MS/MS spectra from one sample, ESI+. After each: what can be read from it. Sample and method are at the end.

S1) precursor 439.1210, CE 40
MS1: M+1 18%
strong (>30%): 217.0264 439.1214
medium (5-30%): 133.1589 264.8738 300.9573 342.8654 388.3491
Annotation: Formula candidates: C13H28O14P+ 0.08. Retention 235 s.

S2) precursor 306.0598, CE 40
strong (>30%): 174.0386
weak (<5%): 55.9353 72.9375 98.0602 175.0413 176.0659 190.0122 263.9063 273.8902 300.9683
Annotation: Tentative composition C10H13KN5O4+. This ion alone may not settle the call. The spectrum may be mixed. Retention 236 s.

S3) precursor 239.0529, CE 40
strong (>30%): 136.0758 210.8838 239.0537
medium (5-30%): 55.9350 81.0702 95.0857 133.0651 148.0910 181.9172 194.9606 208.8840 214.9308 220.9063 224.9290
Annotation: Fragments with one fitting formula: 81.0702 C6H9+. The spectrum may be mixed. Retention 236 s.

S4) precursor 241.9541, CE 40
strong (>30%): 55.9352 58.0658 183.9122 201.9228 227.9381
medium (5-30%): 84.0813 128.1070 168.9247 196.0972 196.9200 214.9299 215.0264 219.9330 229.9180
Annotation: Likely iron adduct ion: FeC4H10O6S+. The spectrum may be mixed. Retention 236 s.

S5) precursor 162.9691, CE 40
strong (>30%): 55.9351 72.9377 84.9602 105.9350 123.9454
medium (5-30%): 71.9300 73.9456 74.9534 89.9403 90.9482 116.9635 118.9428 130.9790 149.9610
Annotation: Reads as inorganic or metal-containing ion. The spectrum may be mixed. Retention 236 s.

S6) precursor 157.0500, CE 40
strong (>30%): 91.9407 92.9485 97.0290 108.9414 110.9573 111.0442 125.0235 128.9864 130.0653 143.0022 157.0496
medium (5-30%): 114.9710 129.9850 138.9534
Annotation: Tentative composition C7H9O4+. This scan alone may not settle the call. Much of the strong signal is not assigned to this ion. The spectrum may be mixed. Retention 236 s.

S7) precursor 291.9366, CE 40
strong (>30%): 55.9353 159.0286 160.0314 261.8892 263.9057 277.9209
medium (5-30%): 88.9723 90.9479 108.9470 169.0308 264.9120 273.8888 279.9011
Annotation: Reads as inorganic or metal-containing ion. The spectrum may be mixed. Retention 236 s.

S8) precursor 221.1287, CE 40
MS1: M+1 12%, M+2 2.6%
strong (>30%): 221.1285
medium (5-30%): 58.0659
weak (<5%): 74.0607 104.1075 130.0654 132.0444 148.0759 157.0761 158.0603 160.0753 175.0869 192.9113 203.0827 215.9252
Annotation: Ion C12H17N2O2+, likely [M+H]+ of C12H16N2O2; structure open. Retention 236 s.
Annotated peaks: 221.1285 precursor; 175.0869 C10H11N2O+ (C2H6O lost); 160.0753 C10H10NO+ (C2H7NO lost); 158.0603 C10H8NO+ (C2H9NO lost); 157.0761 C10H9N2+ (C2H8O2 lost); 148.0759 C9H10NO+ (C3H7NO lost); 132.0444 C8H6NO+ (C4H11NO lost); 130.0654 C9H8N+ (C3H9NO2 lost); 74.0607 C3H8NO+; 58.0659 C3H8N+
Chance of each structure for C12H16N2O2 [M+H]+: O=c1cccc2n1CC1CC2CN(CO)C1: 46%; C[N+]1([O-])CC2CC(C1)c1cccc(=O)n1C2: 3%; not listed: 51%

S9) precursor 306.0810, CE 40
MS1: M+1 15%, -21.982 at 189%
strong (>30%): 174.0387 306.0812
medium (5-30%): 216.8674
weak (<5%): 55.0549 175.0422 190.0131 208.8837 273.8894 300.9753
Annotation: [M+Na]+ of C10H13N5O5; probably Guanosine, Nc1nc2c(ncn2C2OC(CO)C(O)C2O)c(=O)[nH]1 or a near isomer. Likely class: Purine nucleosides. Retention 236 s.
Annotated peaks: 306.0812 precursor; 174.0387 C5H5N5NaO+
Chance of each structure for C10H13N5O5 [M+Na]+: Guanosine, Nc1nc2c(ncn2C2OC(CO)C(O)C2O)c(=O)[nH]1: 38%; not listed: 62%

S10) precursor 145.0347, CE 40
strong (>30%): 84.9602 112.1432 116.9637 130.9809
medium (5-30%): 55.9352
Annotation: Reads as inorganic or metal-containing ion. The spectrum may be mixed. Retention 237 s.

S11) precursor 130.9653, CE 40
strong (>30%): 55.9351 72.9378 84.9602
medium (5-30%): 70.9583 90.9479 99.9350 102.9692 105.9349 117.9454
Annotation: Reads as inorganic or metal-containing ion. The spectrum may be mixed. Retention 237 s.

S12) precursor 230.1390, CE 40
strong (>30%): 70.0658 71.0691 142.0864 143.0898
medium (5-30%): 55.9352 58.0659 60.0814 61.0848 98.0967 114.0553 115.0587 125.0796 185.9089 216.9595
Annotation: The ion is C11H20NO4+. May be an in-source fragment. The spectrum may be mixed. Retention 237 s.
Annotated peaks: 142.0864 C7H12NO2+ (C4H8O2 lost); 114.0553 C5H8NO2+; 98.0967 C6H12N+; 70.0658 C4H8N+; 60.0814 C3H10N+; 58.0659 C3H8N+

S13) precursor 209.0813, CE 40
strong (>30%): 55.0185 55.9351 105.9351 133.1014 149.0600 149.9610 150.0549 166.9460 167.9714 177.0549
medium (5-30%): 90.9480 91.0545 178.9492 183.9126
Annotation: Mass differences fit CH4O to 177.0549, C2H4O2 to 149.0600. Fragments with one fitting formula: 133.1014 C10H13+, 91.0545 C7H7+, 55.0185 C3H3O+. The spectrum may be mixed. Retention 237 s.

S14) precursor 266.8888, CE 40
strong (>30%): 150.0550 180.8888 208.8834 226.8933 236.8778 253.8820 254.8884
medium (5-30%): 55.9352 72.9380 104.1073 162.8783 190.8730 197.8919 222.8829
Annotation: Reads as inorganic or metal-containing ion. The spectrum may be mixed. Retention 237 s.

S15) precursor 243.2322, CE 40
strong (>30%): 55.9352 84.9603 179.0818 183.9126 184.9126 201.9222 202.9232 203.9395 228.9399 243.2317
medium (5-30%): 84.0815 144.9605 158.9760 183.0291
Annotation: Reads as inorganic or metal-containing ion. The spectrum may be mixed. Retention 237 s.

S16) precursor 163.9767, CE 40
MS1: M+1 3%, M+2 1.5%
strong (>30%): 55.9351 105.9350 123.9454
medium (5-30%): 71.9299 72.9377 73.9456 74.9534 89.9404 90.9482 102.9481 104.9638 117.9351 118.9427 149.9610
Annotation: Reads as inorganic or metal-containing ion. Retention 237 s.

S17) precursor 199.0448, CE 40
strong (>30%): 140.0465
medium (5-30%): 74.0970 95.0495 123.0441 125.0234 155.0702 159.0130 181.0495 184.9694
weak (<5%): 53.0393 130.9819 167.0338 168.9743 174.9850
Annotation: Unknown. The spectrum may be mixed. Retention 237 s.

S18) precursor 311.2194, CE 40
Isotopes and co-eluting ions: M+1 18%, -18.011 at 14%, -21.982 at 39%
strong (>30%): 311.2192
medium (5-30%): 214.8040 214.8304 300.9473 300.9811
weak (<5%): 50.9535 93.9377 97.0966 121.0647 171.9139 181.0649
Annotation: Tentative composition C16H32NaO4+. This ion alone may not settle the call. Retention 237 s.

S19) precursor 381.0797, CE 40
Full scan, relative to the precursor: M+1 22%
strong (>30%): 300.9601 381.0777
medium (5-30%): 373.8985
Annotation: Reads as inorganic or metal-containing ion. This scan alone may not settle the call. Retention 237 s.

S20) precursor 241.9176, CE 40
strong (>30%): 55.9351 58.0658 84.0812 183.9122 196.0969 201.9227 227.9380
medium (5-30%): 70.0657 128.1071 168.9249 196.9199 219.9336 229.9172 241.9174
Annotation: Likely iron adduct ion: FeC3H6O7S+. The spectrum may be mixed. Retention 237 s.

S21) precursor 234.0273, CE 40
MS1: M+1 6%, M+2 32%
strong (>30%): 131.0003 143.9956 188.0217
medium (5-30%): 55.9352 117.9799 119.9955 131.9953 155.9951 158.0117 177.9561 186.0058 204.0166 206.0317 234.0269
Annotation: Likely nickel adduct ion: NiC7H14NO4+. Retention 238 s.

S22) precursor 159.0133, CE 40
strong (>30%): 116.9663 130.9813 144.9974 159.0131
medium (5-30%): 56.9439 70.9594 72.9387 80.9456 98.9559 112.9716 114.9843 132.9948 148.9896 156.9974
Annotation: Reads as inorganic or metal-containing ion. The spectrum may be mixed. Retention 238 s.

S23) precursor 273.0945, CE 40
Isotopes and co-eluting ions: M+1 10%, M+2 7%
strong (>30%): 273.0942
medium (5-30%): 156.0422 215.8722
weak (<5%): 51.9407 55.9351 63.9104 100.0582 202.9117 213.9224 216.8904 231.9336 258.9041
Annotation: Reads as inorganic or metal-containing ion. This scan alone may not settle the call. Retention 238 s.

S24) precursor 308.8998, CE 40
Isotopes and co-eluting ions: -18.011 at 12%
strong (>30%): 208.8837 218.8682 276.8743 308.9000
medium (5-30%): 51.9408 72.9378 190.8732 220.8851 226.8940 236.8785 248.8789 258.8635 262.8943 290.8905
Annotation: Reads as inorganic or metal-containing ion. Retention 238 s.

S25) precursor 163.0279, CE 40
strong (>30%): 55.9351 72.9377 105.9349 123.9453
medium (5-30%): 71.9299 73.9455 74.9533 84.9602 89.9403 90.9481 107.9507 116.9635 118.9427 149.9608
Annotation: Reads as inorganic or metal-containing ion. The spectrum may be mixed. Retention 238 s.

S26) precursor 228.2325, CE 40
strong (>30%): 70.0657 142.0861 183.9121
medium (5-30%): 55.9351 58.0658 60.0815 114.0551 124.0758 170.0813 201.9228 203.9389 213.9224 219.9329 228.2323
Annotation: Fragments with one fitting formula: 70.0657 C4H8N+, 60.0815 C3H10N+, 58.0658 C3H8N+. The spectrum may be mixed. Retention 238 s.

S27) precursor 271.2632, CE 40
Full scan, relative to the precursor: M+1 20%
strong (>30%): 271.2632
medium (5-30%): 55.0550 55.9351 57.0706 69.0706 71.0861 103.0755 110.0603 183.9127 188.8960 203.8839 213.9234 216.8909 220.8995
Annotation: Ion C17H35O2+, likely [M+H]+ of C17H34O2; structure open. Retention 238 s.

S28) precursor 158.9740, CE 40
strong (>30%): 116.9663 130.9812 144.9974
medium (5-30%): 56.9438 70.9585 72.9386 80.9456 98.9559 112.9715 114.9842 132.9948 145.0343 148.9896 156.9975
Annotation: Reads as inorganic or metal-containing ion. The spectrum may be mixed. Retention 238 s.

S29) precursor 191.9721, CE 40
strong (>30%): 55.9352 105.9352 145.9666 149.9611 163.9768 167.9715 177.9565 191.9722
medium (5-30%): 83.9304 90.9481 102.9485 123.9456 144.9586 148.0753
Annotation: Reads as inorganic or metal-containing ion. The spectrum may be mixed. Retention 238 s.

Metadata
Species: Triticum aestivum
Instrument: Thermo Q Exactive HF-X Orbitrap
Extract: 80% methanol
Method: positive polarity, C18
Material: grain
Strain: Zhoumai 22
This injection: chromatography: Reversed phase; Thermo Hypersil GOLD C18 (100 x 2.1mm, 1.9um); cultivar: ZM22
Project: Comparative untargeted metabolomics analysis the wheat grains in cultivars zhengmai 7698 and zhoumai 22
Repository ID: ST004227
